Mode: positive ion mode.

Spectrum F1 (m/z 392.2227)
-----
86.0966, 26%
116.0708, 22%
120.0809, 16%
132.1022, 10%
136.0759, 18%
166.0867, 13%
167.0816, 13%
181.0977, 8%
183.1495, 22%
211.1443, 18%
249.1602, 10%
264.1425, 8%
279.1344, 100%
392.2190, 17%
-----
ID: Tentative composition C17H34N3O5S+. This spectrum alone may not be enough to confirm it. Elutes at 129 s.

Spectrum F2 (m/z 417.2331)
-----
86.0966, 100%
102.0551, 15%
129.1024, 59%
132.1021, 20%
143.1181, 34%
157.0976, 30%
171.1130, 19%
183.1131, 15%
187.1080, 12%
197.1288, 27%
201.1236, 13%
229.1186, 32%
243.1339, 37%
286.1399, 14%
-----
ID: Peaks explained: 129.1024 C6H13N2O+, 86.0966 C5H12N+. Ion C18H33N4O7+, likely [M+H]+ of C18H32N4O7; structure open. Elutes at 130 s.

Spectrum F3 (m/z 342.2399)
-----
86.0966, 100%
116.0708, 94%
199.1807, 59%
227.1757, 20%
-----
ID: Main product ions: 227.1757 C12H23N2O2+, 199.1807 C11H23N2O+, 116.0708 C5H10NO2+, 86.0966 C5H12N+. [M+H]+ of C17H31N3O4; a weak lead is Ile-Ile-Pro, CCC(C)C(N)C(=O)NC(C(=O)N1CCCC1C(=O)O)C(C)CC or something close to it. Likely class: Carboxylic acids and derivatives. Elutes at 130 s.
Candidates for C17H31N3O4 [M+H]+, with the chance of each: Ile-Ile-Pro, CCC(C)C(N)C(=O)NC(C(=O)N1CCCC1C(=O)O)C(C)CC: 25%; Ile-Leu-Pro, CCC(C)C(N)C(=O)NC(CC(C)C)C(=O)N1CCCC1C(=O)O: 8%; Leu-Ile-Pro, CCC(C)C(NC(=O)C(N)CC(C)C)C(=O)N1CCCC1C(=O)O: 5%; Leu-Leu-Pro, CC(C)CC(N)C(=O)NC(CC(C)C)C(=O)N1CCCC1C(=O)O: 5%; none of these: 57%

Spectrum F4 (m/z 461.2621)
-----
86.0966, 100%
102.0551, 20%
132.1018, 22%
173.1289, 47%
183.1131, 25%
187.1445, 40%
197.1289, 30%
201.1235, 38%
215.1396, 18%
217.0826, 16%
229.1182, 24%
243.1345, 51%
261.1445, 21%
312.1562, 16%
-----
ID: Ion C20H37N4O8+, likely [M+H]+ of C20H36N4O8; structure open. This scan alone may not settle the call. Elutes at 131 s.

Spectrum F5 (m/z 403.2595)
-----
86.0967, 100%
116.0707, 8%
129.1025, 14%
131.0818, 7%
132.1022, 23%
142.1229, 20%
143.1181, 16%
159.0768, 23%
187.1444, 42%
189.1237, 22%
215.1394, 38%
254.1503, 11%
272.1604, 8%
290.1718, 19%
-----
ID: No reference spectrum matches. Tentative formulas, best first: C23H35N2O4+ 0.78. The first would be C23H34N2O4 as [M+H]+. Assuming C23H35N2O4+: peaks explained: 215.1394 C10H19N2O3+, 187.1444 C9H19N2O2+, 159.0768 C6H11N2O3+, 86.0967 C5H12N+. Elutes at 132 s.

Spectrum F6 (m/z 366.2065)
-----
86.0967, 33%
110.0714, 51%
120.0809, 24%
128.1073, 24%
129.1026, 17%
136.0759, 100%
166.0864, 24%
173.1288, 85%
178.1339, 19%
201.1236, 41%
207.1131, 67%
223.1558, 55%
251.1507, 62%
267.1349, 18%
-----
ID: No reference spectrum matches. No confident formula. Low-mass fragments fit 120.0809 C8H10N+, 86.0967 C5H12N+. Possible markers: 120.0809 (phenylalanine immonium), 86.0967 (leucine or isoleucine immonium). Elutes at 132 s.

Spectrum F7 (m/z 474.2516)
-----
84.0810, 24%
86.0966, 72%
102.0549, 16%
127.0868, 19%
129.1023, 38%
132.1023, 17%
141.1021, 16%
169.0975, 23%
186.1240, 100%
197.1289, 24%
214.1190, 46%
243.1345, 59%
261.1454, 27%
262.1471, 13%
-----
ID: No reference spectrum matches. No confident formula. Low-mass fragments fit 102.0549 C4H8NO2+, 86.0966 C5H12N+, 84.0810 C5H10N+. Possible markers: 86.0966 (leucine or isoleucine immonium), 84.0810 (lysine or pipecolate immonium). Elutes at 134 s.

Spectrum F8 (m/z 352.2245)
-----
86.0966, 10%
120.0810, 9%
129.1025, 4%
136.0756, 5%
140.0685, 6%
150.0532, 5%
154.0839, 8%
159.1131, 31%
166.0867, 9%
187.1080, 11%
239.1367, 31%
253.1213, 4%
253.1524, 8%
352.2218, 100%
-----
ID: Assigned ions: 239.1367 C10H20N2NaO3+, 187.1080 C8H15N2O3+, 166.0867 C9H12NO2+, 159.1131 C7H15N2O2+, 120.0810 C8H10N+, 86.0966 C5H12N+. Ion C16H31N3NaO4+, likely [M+Na]+ of C16H31N3O4; structure open. Elutes at 135 s.
Candidates for C16H31N3O4 [M+Na]+, with the chance of each: Val-Val-Ile, CCC(C)C(NC(=O)C(NC(=O)C(N)C(C)C)C(C)C)C(=O)O: 10%; Val-Val-Leu, CC(C)CC(NC(=O)C(NC(=O)C(N)C(C)C)C(C)C)C(=O)O: 3%; none of these: 87%

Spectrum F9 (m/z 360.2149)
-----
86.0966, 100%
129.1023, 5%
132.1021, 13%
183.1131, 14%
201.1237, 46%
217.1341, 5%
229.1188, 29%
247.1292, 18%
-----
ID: Assigned ions: 229.1188 C10H17N2O4+, 201.1237 C9H17N2O3+, 86.0966 C5H12N+. [M+H]+ of C16H29N3O6; a weak lead is Leu-Asp-Ile, CCC(C)C(NC(=O)C(CC(=O)O)NC(=O)C(N)CC(C)C)C(=O)O or something close to it. Elutes at 138 s.
Candidates for C16H29N3O6 [M+H]+, with the chance of each: Ile-Asp-Ile, CCC(C)C(N)C(=O)NC(CC(=O)O)C(=O)NC(C(=O)O)C(C)CC: 13%; Leu-Asp-Ile, CCC(C)C(NC(=O)C(CC(=O)O)NC(=O)C(N)CC(C)C)C(=O)O: 8%; Ile-Asp-Leu, CCC(C)C(N)C(=O)NC(CC(=O)O)C(=O)NC(CC(C)C)C(=O)O: 6%; Leu-Asp-Leu, CC(C)CC(N)C(=O)NC(CC(=O)O)C(=O)NC(CC(C)C)C(=O)O: 6%; none of these: 67%

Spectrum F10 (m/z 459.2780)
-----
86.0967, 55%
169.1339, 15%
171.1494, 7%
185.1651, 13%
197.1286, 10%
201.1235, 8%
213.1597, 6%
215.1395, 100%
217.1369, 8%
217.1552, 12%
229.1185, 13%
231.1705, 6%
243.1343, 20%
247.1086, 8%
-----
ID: Peaks explained: 243.1343 C11H19N2O4+, 215.1395 C10H19N2O3+, 169.1339 C9H17N2O+, 86.0967 C5H12N+. Ion C21H39N4O7+, likely [M+H]+ of C21H38N4O7; structure open. Elutes at 139 s.

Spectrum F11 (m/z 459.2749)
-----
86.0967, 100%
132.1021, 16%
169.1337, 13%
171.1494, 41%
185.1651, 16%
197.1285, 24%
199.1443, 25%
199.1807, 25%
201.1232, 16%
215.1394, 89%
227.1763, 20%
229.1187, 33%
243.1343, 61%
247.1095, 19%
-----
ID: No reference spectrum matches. No confident formula. Low-mass fragments fit 86.0967 C5H12N+. Possible markers: 86.0967 (leucine or isoleucine immonium). Elutes at 141 s.

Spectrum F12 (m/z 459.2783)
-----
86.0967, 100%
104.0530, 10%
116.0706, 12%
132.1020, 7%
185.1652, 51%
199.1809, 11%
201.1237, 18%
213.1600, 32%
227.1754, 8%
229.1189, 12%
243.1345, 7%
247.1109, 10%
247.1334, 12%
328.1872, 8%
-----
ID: Tentative composition C21H39N4O7+. This scan alone may not settle the call. Elutes at 145 s.

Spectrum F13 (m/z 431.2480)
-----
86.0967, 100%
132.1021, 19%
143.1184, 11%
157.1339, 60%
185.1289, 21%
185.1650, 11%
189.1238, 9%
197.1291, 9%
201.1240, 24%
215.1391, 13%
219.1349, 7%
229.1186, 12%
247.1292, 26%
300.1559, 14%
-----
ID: Ion C19H35N4O7+, likely [M+H]+ of C19H34N4O7; structure open. This scan alone may not settle the call. Elutes at 146 s.

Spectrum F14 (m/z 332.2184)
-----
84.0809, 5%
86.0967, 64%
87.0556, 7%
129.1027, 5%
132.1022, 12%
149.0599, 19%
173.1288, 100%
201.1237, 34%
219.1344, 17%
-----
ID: Fragment formulas: 201.1237 C9H17N2O3+, 173.1288 C8H17N2O2+, 149.0599 C9H9O2+, 86.0967 C5H12N+. [M+H]+ of C15H29N3O5; a weak lead is Leu-Ser-Ile, CCC(C)C(NC(=O)C(CO)NC(=O)C(N)CC(C)C)C(=O)O or something close to it. Elutes at 147 s.
Candidates for C15H29N3O5 [M+H]+, with the chance of each: Ile-Ser-Ile, CCC(C)C(N)C(=O)NC(CO)C(=O)NC(C(=O)O)C(C)CC: 11%; Leu-Ser-Leu, CC(C)CC(N)C(=O)NC(CO)C(=O)NC(CC(C)C)C(=O)O: 6%; Ile-Ser-Leu, CCC(C)C(N)C(=O)NC(CO)C(=O)NC(CC(C)C)C(=O)O: 4%; Leu-Ser-Ile, CCC(C)C(NC(=O)C(CO)NC(=O)C(N)CC(C)C)C(=O)O: 4%; none of these: 75%

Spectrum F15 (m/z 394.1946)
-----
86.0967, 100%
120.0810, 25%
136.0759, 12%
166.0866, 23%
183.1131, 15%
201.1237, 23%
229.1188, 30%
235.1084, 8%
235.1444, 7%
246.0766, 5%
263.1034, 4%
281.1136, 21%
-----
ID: Ion C19H28N3O6+, likely [M+H]+ of C19H27N3O6; structure open. This scan alone may not settle the call. Elutes at 149 s.
Candidates for C19H27N3O6 [M+H]+, with the chance of each: Asp-Phe-Leu, CC(C)CC(NC(=O)C(Cc1ccccc1)NC(=O)C(N)CC(=O)O)C(=O)O: 28%; Asp-Phe-Ile, CCC(C)C(NC(=O)C(Cc1ccccc1)NC(=O)C(N)CC(=O)O)C(=O)O: 13%; none of these: 59%

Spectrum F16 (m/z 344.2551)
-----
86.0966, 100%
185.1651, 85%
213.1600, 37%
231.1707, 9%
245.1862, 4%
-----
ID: Main product ions: 231.1707 C11H23N2O3+, 213.1600 C11H21N2O2+, 185.1651 C10H21N2O+, 86.0966 C5H12N+. [M+H]+ of C17H33N3O4; a weak lead is Val-Leu-Ile, CCC(C)C(NC(=O)C(CC(C)C)NC(=O)C(N)C(C)C)C(=O)O or something close to it. Likely class: Polypeptides. Elutes at 151 s.

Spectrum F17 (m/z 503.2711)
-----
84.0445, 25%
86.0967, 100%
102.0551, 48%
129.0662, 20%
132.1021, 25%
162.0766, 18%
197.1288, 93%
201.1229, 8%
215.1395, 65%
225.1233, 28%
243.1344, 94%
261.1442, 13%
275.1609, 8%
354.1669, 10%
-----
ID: Assigned ions: 243.1344 C11H19N2O4+, 225.1233 C11H17N2O3+, 215.1395 C10H19N2O3+, 197.1288 C10H17N2O2+, 102.0551 C4H8NO2+, 86.0967 C5H12N+. [M+H]+ of C22H38N4O9; a weak lead is CC(C)CC(N)C(=O)NC(CCC(=O)O)C(=O)NC(CCC(=O)O)C(=O)NC(CC(C)C)C(=O)O or something close to it. Elutes at 151 s.
Candidates for C22H38N4O9 [M+H]+, with the chance of each: CC(C)CC(N)C(=O)NC(CCC(=O)O)C(=O)NC(CCC(=O)O)C(=O)NC(CC(C)C)C(=O)O: 34%; none of these: 66%

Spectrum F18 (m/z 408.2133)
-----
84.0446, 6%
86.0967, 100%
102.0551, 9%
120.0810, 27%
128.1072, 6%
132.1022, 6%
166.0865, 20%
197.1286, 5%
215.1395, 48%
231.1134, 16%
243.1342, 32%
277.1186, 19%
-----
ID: Peaks explained: 215.1395 C10H19N2O3+, 86.0967 C5H12N+. [M+H]+ of C20H29N3O6; a weak lead is Ile-Glu-Phe, CCC(C)C(N)C(=O)NC(CCC(=O)O)C(=O)NC(Cc1ccccc1)C(=O)O or something close to it. Elutes at 152 s.
Candidates for C20H29N3O6 [M+H]+, with the chance of each: Ile-Glu-Phe, CCC(C)C(N)C(=O)NC(CCC(=O)O)C(=O)NC(Cc1ccccc1)C(=O)O: 34%; Leu-Glu-Phe, CC(C)CC(N)C(=O)NC(CCC(=O)O)C(=O)NC(Cc1ccccc1)C(=O)O: 9%; Glu-Ile-Phe, CCC(C)C(NC(=O)C(N)CCC(=O)O)C(=O)NC(Cc1ccccc1)C(=O)O: 4%; none of these: 53%

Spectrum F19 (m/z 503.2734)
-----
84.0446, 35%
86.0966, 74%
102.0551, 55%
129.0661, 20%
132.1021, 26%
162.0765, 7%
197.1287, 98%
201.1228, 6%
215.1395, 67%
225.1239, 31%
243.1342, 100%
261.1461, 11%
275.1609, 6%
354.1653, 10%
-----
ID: Main product ions: 243.1342 C11H19N2O4+, 215.1395 C10H19N2O3+, 197.1287 C10H17N2O2+, 86.0966 C5H12N+. [M+H]+ of C22H38N4O9; a weak lead is CC(C)CC(N)C(=O)NC(CCC(=O)O)C(=O)NC(CCC(=O)O)C(=O)NC(CC(C)C)C(=O)O or something close to it. Elutes at 152 s.
Candidates for C22H38N4O9 [M+H]+, with the chance of each: CC(C)CC(N)C(=O)NC(CCC(=O)O)C(=O)NC(CCC(=O)O)C(=O)NC(CC(C)C)C(=O)O: 34%; none of these: 66%

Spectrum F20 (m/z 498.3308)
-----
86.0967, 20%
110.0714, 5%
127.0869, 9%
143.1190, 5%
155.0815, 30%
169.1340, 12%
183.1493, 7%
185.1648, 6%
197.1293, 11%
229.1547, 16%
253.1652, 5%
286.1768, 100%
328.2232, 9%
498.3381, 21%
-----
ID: Fragments: 286.1768 C13H24N3O4+, 155.0815 C7H11N2O2+, 86.0967 C5H12N+. Tentative composition C24H44N5O6+. Elutes at 157 s.

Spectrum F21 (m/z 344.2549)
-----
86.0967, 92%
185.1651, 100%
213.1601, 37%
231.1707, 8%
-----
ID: Fragment formulas: 185.1651 C10H21N2O+, 86.0967 C5H12N+. [M+H]+ of C17H33N3O4; a weak lead is Val-Leu-Ile, CCC(C)C(NC(=O)C(CC(C)C)NC(=O)C(N)C(C)C)C(=O)O or something close to it. Likely class: Polypeptides. Elutes at 157 s.

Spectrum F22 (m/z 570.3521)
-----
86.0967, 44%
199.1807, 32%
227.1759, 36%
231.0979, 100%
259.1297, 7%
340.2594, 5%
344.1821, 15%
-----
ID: Fragments: 231.0979 C9H15N2O5+, 227.1759 C12H23N2O2+, 86.0967 C5H12N+. Tentative composition C27H48N5O8+. Elutes at 158 s.

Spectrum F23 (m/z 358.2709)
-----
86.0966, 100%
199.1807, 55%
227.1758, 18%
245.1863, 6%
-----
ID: Assigned ions: 227.1758 C12H23N2O2+, 199.1807 C11H23N2O+, 86.0966 C5H12N+. Ion C18H36N3O4+, likely [M+H]+ of C18H35N3O4; structure open. Elutes at 159 s.
Candidates for C18H35N3O4 [M+H]+, with the chance of each: Leu-leu-leu, CC(C)CC(N)C(=O)NC(CC(C)C)C(=O)NC(CC(C)C)C(=O)O: 15%; Ile-Ile-Ile, CCC(C)C(N)C(=O)NC(C(=O)NC(C(=O)O)C(C)CC)C(C)CC: 4%; none of these: 81%

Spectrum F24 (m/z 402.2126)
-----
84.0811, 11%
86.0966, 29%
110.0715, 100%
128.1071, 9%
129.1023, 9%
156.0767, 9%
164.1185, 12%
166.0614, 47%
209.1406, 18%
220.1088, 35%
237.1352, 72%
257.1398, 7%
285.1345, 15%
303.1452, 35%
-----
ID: Main product ions: 237.1352 C11H17N4O2+, 110.0715 C5H8N3+. [M+H]+ of C20H27N5O4; probably CC(C)C(N)C(=O)NC(Cc1cnc[nH]1)C(=O)NC(Cc1ccccc1)C(=O)O or a near isomer. Likely class: Polypeptides. Elutes at 164 s.
Candidates for C20H27N5O4 [M+H]+, with the chance of each: CC(C)C(N)C(=O)NC(Cc1cnc[nH]1)C(=O)NC(Cc1ccccc1)C(=O)O: 73%; none of these: 27%

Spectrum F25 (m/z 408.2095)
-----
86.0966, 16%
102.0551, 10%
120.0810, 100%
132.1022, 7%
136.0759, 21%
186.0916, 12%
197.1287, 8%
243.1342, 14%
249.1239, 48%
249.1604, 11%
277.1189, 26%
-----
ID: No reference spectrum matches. No confident formula. Low-mass fragments fit 120.0810 C8H10N+, 102.0551 C4H8NO2+, 86.0966 C5H12N+. Possible markers: 120.0810 (phenylalanine immonium), 86.0966 (leucine or isoleucine immonium). Elutes at 164 s.

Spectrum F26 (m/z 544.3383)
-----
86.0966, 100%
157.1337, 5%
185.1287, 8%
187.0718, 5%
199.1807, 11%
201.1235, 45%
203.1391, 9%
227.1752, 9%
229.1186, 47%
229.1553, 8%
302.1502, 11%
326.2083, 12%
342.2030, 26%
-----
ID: Tentative composition C25H46N5O8+. This scan alone may not settle the call. Elutes at 165 s.

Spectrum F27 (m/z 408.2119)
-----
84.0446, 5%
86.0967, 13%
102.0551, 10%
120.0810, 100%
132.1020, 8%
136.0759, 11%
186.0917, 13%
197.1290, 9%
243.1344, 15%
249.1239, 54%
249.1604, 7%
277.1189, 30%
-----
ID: Main product ions: 277.1189 C14H17N2O4+, 249.1239 C13H17N2O3+, 243.1344 C11H19N2O4+, 120.0810 C8H10N+. Ion C20H30N3O6+, likely [M+H]+ of C20H29N3O6; structure open. Likely class: Polypeptides. Elutes at 166 s.
Candidates for C20H29N3O6 [M+H]+, with the chance of each: Phe-Glu-Leu, CC(C)CC(NC(=O)C(CCC(=O)O)NC(=O)C(N)Cc1ccccc1)C(=O)O: 30%; Phe-Glu-Ile, CCC(C)C(NC(=O)C(CCC(=O)O)NC(=O)C(N)Cc1ccccc1)C(=O)O: 14%; none of these: 56%

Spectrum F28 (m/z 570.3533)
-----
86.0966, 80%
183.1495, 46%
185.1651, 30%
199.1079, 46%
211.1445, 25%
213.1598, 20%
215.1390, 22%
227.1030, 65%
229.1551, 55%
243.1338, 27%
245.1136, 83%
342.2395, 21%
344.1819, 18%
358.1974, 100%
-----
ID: Fragment formulas: 358.1974 C16H28N3O6+, 245.1136 C10H17N2O5+. Tentative composition C27H48N5O8+. Elutes at 166 s.

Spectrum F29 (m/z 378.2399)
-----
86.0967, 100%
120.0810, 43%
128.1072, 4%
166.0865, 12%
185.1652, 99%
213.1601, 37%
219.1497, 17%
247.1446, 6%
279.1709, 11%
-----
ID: Peaks explained: 185.1652 C10H21N2O+, 120.0810 C8H10N+, 86.0967 C5H12N+. [M+H]+ of C20H31N3O4; a weak lead is Ile-Val-Phe, CCC(C)C(N)C(=O)NC(C(=O)NC(Cc1ccccc1)C(=O)O)C(C)C or something close to it. Likely class: Polypeptides. Elutes at 168 s.
Candidates for C20H31N3O4 [M+H]+, with the chance of each: Ile-Val-Phe, CCC(C)C(N)C(=O)NC(C(=O)NC(Cc1ccccc1)C(=O)O)C(C)C: 13%; Leu-Val-Phe, CC(C)CC(N)C(=O)NC(C(=O)NC(Cc1ccccc1)C(=O)O)C(C)C: 10%; Val-Leu-Phe, CC(C)CC(NC(=O)C(N)C(C)C)C(=O)NC(Cc1ccccc1)C(=O)O: 7%; Val-Ile-Phe, CCC(C)C(NC(=O)C(N)C(C)C)C(=O)NC(Cc1ccccc1)C(=O)O: 6%; none of these: 64%

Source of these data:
Sample origin: Bacillus subtilis
Instrument: Q Exactive
Study: Bacillus-Fungus interaction IV
Repository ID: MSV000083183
